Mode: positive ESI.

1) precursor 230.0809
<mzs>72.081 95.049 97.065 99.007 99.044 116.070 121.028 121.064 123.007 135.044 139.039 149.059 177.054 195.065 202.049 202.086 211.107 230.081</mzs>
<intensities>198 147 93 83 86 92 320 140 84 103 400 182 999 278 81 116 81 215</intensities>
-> Best ion formula, uncertain: C13H12NO3+. May be an in-source fragment. Estimated probability 0.61. Retention 65 s.
Peak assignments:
95.049: C6H7O+
99.007: C4H3O3+
99.044: C5H7O2+
121.028: C7H5O2+
121.064: C8H9O+
135.044: C8H7O2+ loss of C5H5NO
139.039: C7H7O3+ loss of C6H5N
149.059: C9H9O2+ loss of C4H3NO
177.054: C10H9O3+ loss of C3H3N
202.049: C11H8NO3+ loss of C2H4
202.086: C12H12NO2+ loss of CO
230.081: C13H12NO3+ (precursor)

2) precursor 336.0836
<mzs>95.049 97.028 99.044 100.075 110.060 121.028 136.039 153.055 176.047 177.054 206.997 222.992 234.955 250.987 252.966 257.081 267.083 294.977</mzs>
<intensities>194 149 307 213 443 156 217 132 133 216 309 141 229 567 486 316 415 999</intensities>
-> Fragments with one fitting formula: 153.055 C8H9O3+, 110.060 C6H8NO+, 100.075 C5H10NO+, 99.044 C5H7O2+, 97.028 C5H5O2+, 95.049 C6H7O+. No formula scored well. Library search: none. Retention 68 s.

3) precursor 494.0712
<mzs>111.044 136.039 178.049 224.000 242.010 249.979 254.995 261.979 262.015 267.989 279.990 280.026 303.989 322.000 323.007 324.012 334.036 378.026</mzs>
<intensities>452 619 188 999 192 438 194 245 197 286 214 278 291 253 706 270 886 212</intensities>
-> Reads as metal adduct ion. Estimated probability 0.53. Retention 70 s.

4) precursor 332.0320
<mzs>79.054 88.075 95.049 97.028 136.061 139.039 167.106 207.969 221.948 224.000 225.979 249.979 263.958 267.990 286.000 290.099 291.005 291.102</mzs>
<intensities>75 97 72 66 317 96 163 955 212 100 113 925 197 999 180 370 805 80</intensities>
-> Fragments with one fitting formula: 139.039 C7H7O3+, 97.028 C5H5O2+, 95.049 C6H7O+, 88.075 C4H10NO+, 79.054 C6H7+. No formula scored well. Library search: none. Retention 72 s.

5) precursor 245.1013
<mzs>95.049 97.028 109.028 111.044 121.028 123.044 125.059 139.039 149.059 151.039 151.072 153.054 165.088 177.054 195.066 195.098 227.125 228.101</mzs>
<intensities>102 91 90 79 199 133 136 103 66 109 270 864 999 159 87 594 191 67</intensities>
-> C11H17O6+; most likely C11H16O6 as [M+H]+. No structure assigned. Some main peaks are unassigned, so the spectrum may be mixed. Retention 72 s.

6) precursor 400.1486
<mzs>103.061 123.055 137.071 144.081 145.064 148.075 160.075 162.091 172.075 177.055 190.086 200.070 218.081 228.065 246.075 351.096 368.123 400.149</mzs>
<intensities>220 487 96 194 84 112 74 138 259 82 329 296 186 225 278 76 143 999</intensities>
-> Losses from the precursor: CH4O to 368.123. Fragments with one fitting formula: 144.081 C10H10N+, 137.071 C7H9N2O+, 123.055 C6H7N2O+. No formula scored well. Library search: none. Retention 74 s.

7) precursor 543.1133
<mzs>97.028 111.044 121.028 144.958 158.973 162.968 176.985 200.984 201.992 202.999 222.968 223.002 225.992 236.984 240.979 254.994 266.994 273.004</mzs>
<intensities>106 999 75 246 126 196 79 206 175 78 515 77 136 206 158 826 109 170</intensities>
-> Fragments with one fitting formula: 111.044 C6H7O2+, 97.028 C5H5O2+. No formula scored well. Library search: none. Retention 74 s.

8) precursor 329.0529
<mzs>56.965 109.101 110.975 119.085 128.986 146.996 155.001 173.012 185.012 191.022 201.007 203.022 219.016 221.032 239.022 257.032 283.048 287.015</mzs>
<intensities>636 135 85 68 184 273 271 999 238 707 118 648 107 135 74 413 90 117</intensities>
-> Fragments with one fitting formula: 119.085 C9H11+, 109.101 C8H13+. No formula scored well. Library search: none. Retention 75 s.

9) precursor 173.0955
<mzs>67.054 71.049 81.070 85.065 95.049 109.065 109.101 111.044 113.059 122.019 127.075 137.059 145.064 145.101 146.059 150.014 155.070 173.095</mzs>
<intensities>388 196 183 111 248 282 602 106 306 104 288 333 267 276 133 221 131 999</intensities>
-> Losses from the precursor: CO to 145.101, C2H4 to 145.064, C6H6 to 95.049. Fragments with one fitting formula: 145.101 C11H13+, 109.101 C8H13+, 95.049 C6H7O+, 81.070 C6H9+, 71.049 C4H7O+, 67.054 C5H7+. No formula scored well. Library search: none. Retention 75 s.

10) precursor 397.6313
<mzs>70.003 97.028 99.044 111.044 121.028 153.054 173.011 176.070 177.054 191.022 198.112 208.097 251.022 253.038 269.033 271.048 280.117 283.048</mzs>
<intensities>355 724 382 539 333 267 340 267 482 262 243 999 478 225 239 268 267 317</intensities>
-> Fragments with one fitting formula: 153.054 C8H9O3+, 111.044 C6H7O2+, 99.044 C5H7O2+, 97.028 C5H5O2+. No formula scored well. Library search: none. Retention 76 s.

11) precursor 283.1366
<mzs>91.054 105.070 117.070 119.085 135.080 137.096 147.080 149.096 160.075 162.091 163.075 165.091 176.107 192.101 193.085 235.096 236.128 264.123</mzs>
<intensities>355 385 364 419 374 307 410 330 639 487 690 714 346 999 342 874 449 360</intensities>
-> Fragments with one fitting formula: 165.091 C10H13O2+, 149.096 C10H13O+, 137.096 C9H13O+, 135.080 C9H11O+, 119.085 C9H11+, 117.070 C9H9+, 105.070 C8H9+, 91.054 C7H7+. Commonly read as 91.054 (benzyl or tropylium), though other structures fit. No formula scored well. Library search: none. Retention 83 s.

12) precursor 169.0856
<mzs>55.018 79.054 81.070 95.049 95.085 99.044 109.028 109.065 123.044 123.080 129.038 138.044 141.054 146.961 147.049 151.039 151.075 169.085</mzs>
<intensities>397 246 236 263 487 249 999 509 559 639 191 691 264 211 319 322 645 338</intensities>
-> Losses from the precursor: H2O to 151.075, CH5N to 138.044, CH2O2 to 123.080, C2H6O to 123.044. Fragments with one fitting formula: 141.054 C7H9O3+, 123.080 C8H11O+, 123.044 C7H7O2+, 109.065 C7H9O+, 109.028 C6H5O2+, 99.044 C5H7O2+, 95.085 C7H11+, 95.049 C6H7O+, 81.070 C6H9+, 79.054 C6H7+, 55.018 C3H3O+. No formula scored well. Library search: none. Retention 84 s.

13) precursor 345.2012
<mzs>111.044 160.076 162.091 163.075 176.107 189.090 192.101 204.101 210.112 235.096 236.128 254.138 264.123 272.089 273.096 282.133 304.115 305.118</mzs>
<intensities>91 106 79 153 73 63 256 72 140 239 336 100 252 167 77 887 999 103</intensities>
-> Losses from the precursor: C3H9NO2 to 254.138. Fragments with one fitting formula: 111.044 C6H7O2+. No formula scored well. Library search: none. Retention 89 s.

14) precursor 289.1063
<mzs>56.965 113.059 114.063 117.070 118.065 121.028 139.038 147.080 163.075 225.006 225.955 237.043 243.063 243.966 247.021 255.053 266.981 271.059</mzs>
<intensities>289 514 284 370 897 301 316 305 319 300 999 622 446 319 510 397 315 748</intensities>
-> Best ion formula, uncertain: C16H17O5+. Retention 94 s.

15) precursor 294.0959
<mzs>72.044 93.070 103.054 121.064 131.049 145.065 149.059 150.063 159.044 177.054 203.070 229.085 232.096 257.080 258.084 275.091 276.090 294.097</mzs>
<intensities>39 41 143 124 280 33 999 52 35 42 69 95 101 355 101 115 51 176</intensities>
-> Best ion formula, uncertain: C14H16NO6+. This ion alone may not settle the call. Estimated probability 0.68. Retention 95 s.
Peak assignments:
93.070: C7H9+
103.054: C8H7+
121.064: C8H9O+
131.049: C9H7O+
149.059: C9H9O2+
177.054: C10H9O3+
203.070: C12H11O3+ loss of C2H5NO3
232.096: C13H14NO3+ loss of CH2O3
294.097: C14H16NO6+ (precursor)

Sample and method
Source: Alternaria
Mass spectrometer: Q Exactive
Study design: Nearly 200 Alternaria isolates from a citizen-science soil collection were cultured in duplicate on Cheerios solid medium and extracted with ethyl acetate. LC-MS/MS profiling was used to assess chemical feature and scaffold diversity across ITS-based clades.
Material: fungal culture extract
Method: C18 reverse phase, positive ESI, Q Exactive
Extract: ethyl acetate
Time: 3 weeks
Data set: Chemical and Genetic Fungal Diversity
